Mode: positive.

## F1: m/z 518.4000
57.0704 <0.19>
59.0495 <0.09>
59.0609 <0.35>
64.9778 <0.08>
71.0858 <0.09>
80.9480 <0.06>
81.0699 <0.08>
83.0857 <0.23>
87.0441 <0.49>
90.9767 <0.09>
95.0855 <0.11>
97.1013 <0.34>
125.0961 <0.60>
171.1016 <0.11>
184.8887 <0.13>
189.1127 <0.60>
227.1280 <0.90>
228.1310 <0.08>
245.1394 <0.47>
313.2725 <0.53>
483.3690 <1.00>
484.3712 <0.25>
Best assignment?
Low-mass fragments fit 97.1013 C7H13+, 95.0855 C7H11+, 87.0441 C4H7O2+, 83.0857 C6H11+, 81.0699 C6H9+, 71.0858 C5H11+, 59.0609 C2H7N2+, 59.0495 C3H7O+, 57.0704 C4H9+. No formula scored well. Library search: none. Retention time: 322 s.

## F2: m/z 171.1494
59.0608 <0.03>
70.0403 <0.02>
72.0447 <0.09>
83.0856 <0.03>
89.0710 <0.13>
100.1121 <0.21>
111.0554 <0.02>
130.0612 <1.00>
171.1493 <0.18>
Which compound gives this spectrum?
C9H19N2O+; most likely C9H18N2O as [M+H]+. No structure assigned. Much of the strong signal is not assigned to this ion. Retention time: 315 s.

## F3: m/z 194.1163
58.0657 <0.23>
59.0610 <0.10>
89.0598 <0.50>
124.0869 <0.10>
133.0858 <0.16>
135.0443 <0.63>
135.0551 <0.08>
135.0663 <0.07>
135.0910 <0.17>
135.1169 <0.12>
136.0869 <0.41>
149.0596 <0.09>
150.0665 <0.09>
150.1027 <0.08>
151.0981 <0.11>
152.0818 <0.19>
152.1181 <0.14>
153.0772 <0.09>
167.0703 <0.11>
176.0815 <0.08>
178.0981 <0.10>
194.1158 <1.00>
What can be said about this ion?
Precursor loses C2H7N to 149.0596. Low-mass fragments fit 152.1181 C8H14N3+, 135.1169 C10H15+, 135.0910 C8H11N2+, 89.0598 C4H9O2+, 59.0610 C2H7N2+, 58.0657 C3H8N+. Often a marker: 89.0598 (polyethylene glycol unit); isomers are possible. No formula scored well. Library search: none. Retention time: 315 s.

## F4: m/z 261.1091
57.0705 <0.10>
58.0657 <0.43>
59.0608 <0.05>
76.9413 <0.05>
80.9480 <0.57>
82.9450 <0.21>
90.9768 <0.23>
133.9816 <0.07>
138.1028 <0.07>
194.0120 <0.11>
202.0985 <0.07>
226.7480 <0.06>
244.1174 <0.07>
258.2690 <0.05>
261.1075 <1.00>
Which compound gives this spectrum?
Low-mass fragments fit 59.0608 C2H7N2+, 58.0657 C3H8N+, 57.0705 C4H9+. No formula scored well. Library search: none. Retention time: 313 s.

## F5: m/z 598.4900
57.0704 <0.28> <C4H9+>
59.0497 <0.31> <C3H7O+>
59.0610 <0.07>
64.9778 <0.08>
71.0859 <0.31> <C5H11+>
73.0288 <0.45> <C3H5O2+>
73.0651 <0.09> <C4H9O+>
83.0857 <0.08> <C6H11+>
85.1013 <0.13> <C6H13+>
87.0441 <0.11> <C4H7O2+>
89.0599 <1.00>
90.9765 <0.13>
113.0233 <0.07> <C5H5O3+>
117.0910 <0.07> <C6H13O2+>
133.0858 <0.48>
158.9649 <0.10>
177.1124 <0.12>
184.8899 <0.07>
226.9522 <0.09>
308.2907 <0.08>
440.4146 <0.07>
447.3471 <0.08>
Identity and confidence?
[M+NH4]+ of C31H64O9; a weak lead is CCCCCCCCCCCCCCCOCCOCCOCCOCCOCCOCCOCCOCCO or something close to it. Class: Organooxygen compounds. Retention time: 319 s.
Candidates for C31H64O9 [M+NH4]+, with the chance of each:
CCCCCCCCCCCCCCCOCCOCCOCCOCCOCCOCCOCCOCCO 0.60
not listed 0.40

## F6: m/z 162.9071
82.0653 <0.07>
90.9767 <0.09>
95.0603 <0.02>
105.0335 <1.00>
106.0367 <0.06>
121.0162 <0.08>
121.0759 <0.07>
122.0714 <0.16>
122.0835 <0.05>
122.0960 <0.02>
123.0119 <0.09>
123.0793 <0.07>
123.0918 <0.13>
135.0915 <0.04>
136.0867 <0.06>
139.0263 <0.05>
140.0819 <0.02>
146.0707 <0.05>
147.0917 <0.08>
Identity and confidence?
No formula scored well. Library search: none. Retention time: 322 s.

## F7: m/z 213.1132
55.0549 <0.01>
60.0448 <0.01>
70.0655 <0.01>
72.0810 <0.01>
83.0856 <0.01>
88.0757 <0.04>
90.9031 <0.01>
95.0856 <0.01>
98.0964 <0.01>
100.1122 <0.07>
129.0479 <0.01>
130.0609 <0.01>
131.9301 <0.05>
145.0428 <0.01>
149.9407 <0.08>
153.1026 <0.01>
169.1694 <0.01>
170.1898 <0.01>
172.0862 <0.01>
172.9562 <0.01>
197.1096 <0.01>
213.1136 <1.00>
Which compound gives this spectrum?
Low-mass fragments fit 95.0856 C7H11+, 88.0757 C4H10NO+, 83.0856 C6H11+, 72.0810 C4H10N+, 70.0655 C4H8N+, 60.0448 C2H6NO+, 55.0549 C4H7+. No formula scored well. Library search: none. Retention time: 322 s.

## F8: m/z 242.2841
57.0704 <0.34> <C4H9+>
63.0416 <0.01>
71.0858 <0.25> <C5H11+>
72.0809 <0.01>
72.0895 <0.01>
85.1012 <0.14> <C6H13+>
90.9768 <0.09>
95.0487 <0.01>
99.0430 <0.01>
100.1120 <0.02> <C6H14N+>
106.9499 <0.02>
107.8484 <0.01>
107.9668 <0.10>
114.9561 <0.02>
119.8605 <0.01>
132.9681 <0.01>
160.9124 <0.02>
161.9935 <0.01>
178.9601 <0.09>
184.8889 <0.37>
185.8891 <0.01>
242.2841 <1.00> <C16H36N+ precursor>
What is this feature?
The ion is C16H36N+. Class: Organonitrogen compounds. A better scan would help confirm this. Retention time: 322 s.

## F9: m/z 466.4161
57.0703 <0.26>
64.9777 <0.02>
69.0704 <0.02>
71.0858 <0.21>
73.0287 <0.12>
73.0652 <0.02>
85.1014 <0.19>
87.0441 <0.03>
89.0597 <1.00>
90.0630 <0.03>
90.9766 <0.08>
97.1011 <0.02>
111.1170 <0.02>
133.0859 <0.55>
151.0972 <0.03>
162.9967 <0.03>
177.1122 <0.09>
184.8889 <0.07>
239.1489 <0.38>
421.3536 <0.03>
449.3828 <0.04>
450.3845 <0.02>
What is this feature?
Low-mass fragments fit 89.0597 C4H9O2+, 85.1014 C6H13+, 73.0287 C3H5O2+, 71.0858 C5H11+, 57.0703 C4H9+. Often a marker: 89.0597 (polyethylene glycol unit); isomers are possible. No formula scored well. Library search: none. Retention time: 321 s.

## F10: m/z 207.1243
73.0649 <0.02>
80.9480 <0.05>
81.0424 <0.02>
83.0606 <0.16> <C4H7N2+>
84.0446 <0.04>
84.9600 <0.03>
115.9642 <0.10>
124.0870 <0.24> <C6H10N3+>
125.0708 <0.04>
133.9745 <0.03>
148.0870 <0.24> <C8H10N3+>
149.0595 <0.02>
149.0710 <0.07> <C8H9N2O+>
150.0664 <0.04>
164.1186 <0.02>
165.0783 <0.02>
165.1136 <1.00> <C8H13N4+>
166.0976 <0.29> <C8H12N3O+>
166.1168 <0.08>
190.0978 <0.06> <C10H12N3O+>
207.1244 <0.32> <C10H15N4O+ precursor>
Identity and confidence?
C10H15N4O+; most likely C10H14N4O as [M+H]+. No structure assigned. Retention time: 319 s.

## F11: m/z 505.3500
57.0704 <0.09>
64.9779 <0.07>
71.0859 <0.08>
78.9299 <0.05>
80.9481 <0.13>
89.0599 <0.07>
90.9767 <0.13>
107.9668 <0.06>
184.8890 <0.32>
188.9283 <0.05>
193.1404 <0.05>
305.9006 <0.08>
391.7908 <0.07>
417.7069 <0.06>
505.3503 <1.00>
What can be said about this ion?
Ion formula probably C30H49O6+. A better scan would help confirm this. Retention time: 318 s.

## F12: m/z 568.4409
57.0704 <0.32> <C4H9+>
59.0495 <0.06> <C3H7O+>
59.0609 <0.05>
64.9778 <0.08>
71.0859 <0.27> <C5H11+>
73.0287 <1.00> <C3H5O2+>
80.9479 <0.08>
85.1016 <0.06> <C6H13+>
87.0442 <0.06> <C4H7O2+>
89.0598 <0.93> <C4H9O2+>
90.9765 <0.11>
133.0858 <0.52> <C6H13O3+>
177.1119 <0.08> <C8H17O4+>
184.8889 <0.11>
281.2957 <0.10>
282.2779 <0.24> <C18H36NO+>
299.3056 <0.05>
327.2019 <0.18> <C14H31O8+>
495.0578 <0.06>
525.0361 <0.06>
Identity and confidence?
The ion is C29H62NO9+. A better scan would help confirm this. Retention time: 321 s.

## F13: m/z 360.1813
73.0287 <0.07> <C3H5O2+>
80.9480 <0.14>
82.9449 <0.02>
90.9768 <0.03>
91.0544 <0.14> <C7H7+>
104.0084 <0.03>
105.0335 <0.35> <C7H5O+>
107.9669 <0.03>
133.9831 <0.02>
147.0143 <0.03>
162.9980 <0.03>
163.0755 <1.00> <C10H11O2+>
164.0790 <0.09>
184.8888 <0.20>
268.2993 <0.03>
287.6851 <0.02>
Annotation?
C20H26NO5+; most likely C20H22O5 as [M+NH4]+. No structure assigned. Class: Benzene and substituted derivatives. A better scan would help confirm this. Retention time: 313 s.
Candidates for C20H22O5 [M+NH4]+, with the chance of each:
Di(propylene glycol) dibenzoate, CC(COCC(C)OC(=O)c1ccccc1)OC(=O)c1ccccc1 0.27
2-(2-benzoyloxypropoxy)propyl benzoate, CC(COC(=O)c1ccccc1)OCC(C)OC(=O)c1ccccc1 0.11
3-(3-benzoyloxypropoxy)propyl benzoate, O=C(OCCCOCCCOC(=O)c1ccccc1)c1ccccc1 0.07
2-(1-benzoyloxypropan-2-yloxy)propyl benzoate, CC(COC(=O)c1ccccc1)OC(C)COC(=O)c1ccccc1 0.06
not listed 0.49

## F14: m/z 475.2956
57.0705 <0.12> <C4H9+>
64.9778 <0.11>
68.0854 <0.05>
71.0861 <0.05> <C5H11+>
80.9481 <0.10>
84.8892 <0.06>
89.0594 <0.06>
90.9764 <0.09>
133.0858 <0.06>
184.8879 <0.19>
204.1757 <0.06>
233.0371 <0.08> <C12H10O3P+>
244.8434 <0.05>
251.0465 <0.71> <C12H12O4P+>
252.0494 <0.07>
307.1085 <1.00> <C16H20O4P+>
308.1110 <0.10>
363.1725 <0.55> <C20H28O4P+>
364.1760 <0.09>
382.3121 <0.05>
419.2338 <0.29> <C24H36O4P+>
420.2385 <0.09>
Identity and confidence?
C28H44O4P+; most likely C28H43O4P as [M+H]+. No structure assigned. Class: Organic phosphoric acids and derivatives. Retention time: 315 s.
Candidates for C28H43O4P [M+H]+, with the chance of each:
bis(2,4-ditert-butylphenyl) hydrogen phosphate, CC(C)(C)c1ccc(OP(=O)(O)Oc2ccc(C(C)(C)C)cc2C(C)(C)C)c(C(C)(C)C)c1 0.30
bis(2,6-ditert-butylphenyl) hydrogen phosphate, CC(C)(C)c1cccc(C(C)(C)C)c1OP(=O)(O)Oc1c(C(C)(C)C)cccc1C(C)(C)C 0.07
CC(C)(C)CC(C)(C)c1ccc(OP(=O)(O)Oc2ccc(C(C)(C)CC(C)(C)C)cc2)cc1 0.04
bis(3,5-ditert-butylphenyl) hydrogen phosphate, CC(C)(C)c1cc(OP(=O)(O)Oc2cc(C(C)(C)C)cc(C(C)(C)C)c2)cc(C(C)(C)C)c1 0.03
not listed 0.56

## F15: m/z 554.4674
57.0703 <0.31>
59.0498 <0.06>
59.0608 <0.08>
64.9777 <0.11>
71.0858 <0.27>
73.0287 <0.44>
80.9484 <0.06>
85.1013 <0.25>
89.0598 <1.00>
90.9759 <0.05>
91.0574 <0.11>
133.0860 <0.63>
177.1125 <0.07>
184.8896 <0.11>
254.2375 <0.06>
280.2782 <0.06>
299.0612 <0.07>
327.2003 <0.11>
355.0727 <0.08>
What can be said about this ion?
Low-mass fragments fit 89.0598 C4H9O2+, 85.1013 C6H13+, 73.0287 C3H5O2+, 71.0858 C5H11+, 59.0608 C2H7N2+, 59.0498 C3H7O+, 57.0703 C4H9+. Often a marker: 89.0598 (polyethylene glycol unit); isomers are possible. No formula scored well. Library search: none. Retention time: 320 s.

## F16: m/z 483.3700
57.0703 <0.30> <C4H9+>
59.0607 <0.08>
64.9779 <0.14>
71.0859 <0.42> <C5H11+>
73.0286 <0.28> <C3H5O2+>
79.9171 <0.06>
80.9483 <0.12>
81.0700 <0.10> <C6H9+>
83.0859 <0.10> <C6H11+>
85.1013 <0.29> <C6H13+>
89.0598 <1.00>
90.9766 <0.13>
97.1012 <0.14> <C7H13+>
107.9668 <0.08>
133.0857 <0.52>
162.9981 <0.10>
177.1124 <0.13>
184.8885 <0.27>
211.1308 <0.07> <C10H20NaO3+>
239.1490 <0.07> <C10H23O6+>
283.1745 <0.10>
483.3713 <0.11> <C26H52NaO6+ precursor>
Which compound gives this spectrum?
Ion formula probably C26H52NaO6+. Retention time: 322 s.
Candidates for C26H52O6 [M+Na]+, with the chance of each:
2-(hydroxymethyl)-6-icosoxyoxane-3,4,5-triol, CCCCCCCCCCCCCCCCCCCCOC1OC(CO)C(O)C(O)C1O 0.10
CC(C)CCCC(C)CCCC(C)CCCC(C)CCOC1OC(CO)C(O)C(O)C1O 0.03
not listed 0.87

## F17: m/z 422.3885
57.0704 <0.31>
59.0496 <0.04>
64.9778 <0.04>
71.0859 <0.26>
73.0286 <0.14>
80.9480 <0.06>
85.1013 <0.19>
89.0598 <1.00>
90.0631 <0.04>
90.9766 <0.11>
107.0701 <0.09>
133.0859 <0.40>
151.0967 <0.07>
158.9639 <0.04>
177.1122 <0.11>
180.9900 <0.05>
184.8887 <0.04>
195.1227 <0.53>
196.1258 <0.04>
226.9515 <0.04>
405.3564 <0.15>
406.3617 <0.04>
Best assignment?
Low-mass fragments fit 107.0701 C4H11O3+, 89.0598 C4H9O2+, 85.1013 C6H13+, 73.0286 C3H5O2+, 71.0859 C5H11+, 57.0704 C4H9+. Often a marker: 89.0598 (polyethylene glycol unit); isomers are possible. No formula scored well. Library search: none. Retention time: 321 s.

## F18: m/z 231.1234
83.0605 <0.12> <C4H7N2+>
87.9770 <0.05>
90.9767 <0.13>
104.0082 <0.10>
107.0605 <0.09> <C6H7N2+>
124.0872 <0.03> <C6H10N3+>
130.0245 <0.09>
148.0871 <0.22> <C8H10N3+>
149.0710 <0.22> <C8H9N2O+>
149.0820 <0.04> <C7H9N4+>
150.0660 <0.23> <C7H8N3O+>
162.9977 <0.17>
165.9622 <0.05>
172.0863 <0.02> <C10H10N3+>
173.0298 <0.03>
184.8891 <0.16>
185.8887 <0.02>
189.1134 <0.18> <C10H13N4+>
190.0572 <0.02>
190.0968 <0.22> <C10H12N3O+>
213.1122 <0.02>
231.1232 <1.00> <C12H15N4O+ precursor>
Annotation?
Ion formula probably C12H15N4O+. Retention time: 313 s.

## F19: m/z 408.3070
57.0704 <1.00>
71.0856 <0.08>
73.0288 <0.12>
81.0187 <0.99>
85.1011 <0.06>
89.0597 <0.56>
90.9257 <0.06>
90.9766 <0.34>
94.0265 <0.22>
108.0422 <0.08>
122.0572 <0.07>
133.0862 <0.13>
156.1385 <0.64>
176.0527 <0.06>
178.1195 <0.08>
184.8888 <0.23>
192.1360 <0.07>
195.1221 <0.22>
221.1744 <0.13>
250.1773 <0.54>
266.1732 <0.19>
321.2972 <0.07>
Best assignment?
Low-mass fragments fit 133.0862 C6H13O3+, 89.0597 C4H9O2+, 85.1011 C6H13+, 73.0288 C3H5O2+, 71.0856 C5H11+, 57.0704 C4H9+. Often a marker: 89.0597 (polyethylene glycol unit); isomers are possible. No formula scored well. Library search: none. Retention time: 314 s.

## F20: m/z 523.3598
57.0704 <0.12> <C4H9+>
64.9777 <0.05>
71.0860 <0.12> <C5H11+>
73.0288 <0.14> <C3H5O2+>
85.1013 <0.04> <C6H13+>
89.0599 <0.33>
90.9769 <0.03>
133.0859 <0.16>
144.9212 <0.03>
177.1125 <0.04>
184.8889 <0.19>
211.0946 <0.23> <C9H16NaO4+>
252.8755 <0.05>
267.1190 <0.05> <C12H20NaO5+>
283.1737 <0.12> <C12H27O7+>
300.6951 <0.03>
313.2728 <0.06> <C19H37O3+>
320.8644 <0.05>
455.2729 <0.03>
497.1328 <0.03>
504.1452 <0.03>
523.3606 <1.00> <C28H52NaO7+ precursor>
What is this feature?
Ion formula probably C28H52NaO7+. Retention time: 319 s.

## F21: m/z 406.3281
57.0703 <0.14> <C4H9+>
59.0496 <0.04>
64.9780 <0.04>
71.0858 <0.12> <C5H11+>
76.0056 <0.03>
80.9480 <0.03>
85.1015 <0.06> <C6H13+>
89.0597 <0.31>
90.9766 <0.19>
109.1008 <0.04> <C8H13+>
133.0859 <0.05>
151.0959 <0.03>
170.9140 <0.04>
184.8888 <0.27>
195.1231 <0.05>
252.8759 <0.03>
283.2638 <0.03>
349.1064 <0.03>
360.3239 <0.94> <C22H43NNaO+>
361.3267 <0.22>
365.1360 <0.06>
406.3288 <1.00> <C23H45NNaO3+ precursor>
Annotation?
C23H45NNaO3+; most likely C23H45NO3 as [M+Na]+. No structure assigned. This ion alone may not settle the call. Retention time: 320 s.

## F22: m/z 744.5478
57.0703 <0.09> <C4H9+>
59.0497 <0.10> <C3H7O+>
71.0858 <0.13> <C5H11+>
73.0286 <1.00> <C3H5O2+>
73.0651 <0.07> <C4H9O+>
82.9346 <0.06>
85.1013 <0.08> <C6H13+>
87.0441 <0.06> <C4H7O2+>
89.0597 <0.41> <C4H9O2+>
97.1013 <0.07> <C7H13+>
112.0982 <0.07>
133.0857 <0.14> <C6H13O3+>
167.7913 <0.07>
246.1638 <0.07>
439.1035 <0.07>
508.2872 <0.08>
Annotation?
C37H78NO13+; most likely C37H74O13 as [M+NH4]+. No structure assigned. A better scan would help confirm this. Retention time: 316 s.
Candidates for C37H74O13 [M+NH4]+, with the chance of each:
CCCCCCCCCCCCCCCOCCOCCOCCOCCOCCOCCOCCOCCOCCOCCOCC(=O)O 0.46
not listed 0.54

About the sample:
MS platform: Q Exactive
Method: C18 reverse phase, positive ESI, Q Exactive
Run type: blank
Keywords: SEED, untargeted metabolomics, fecal
Repository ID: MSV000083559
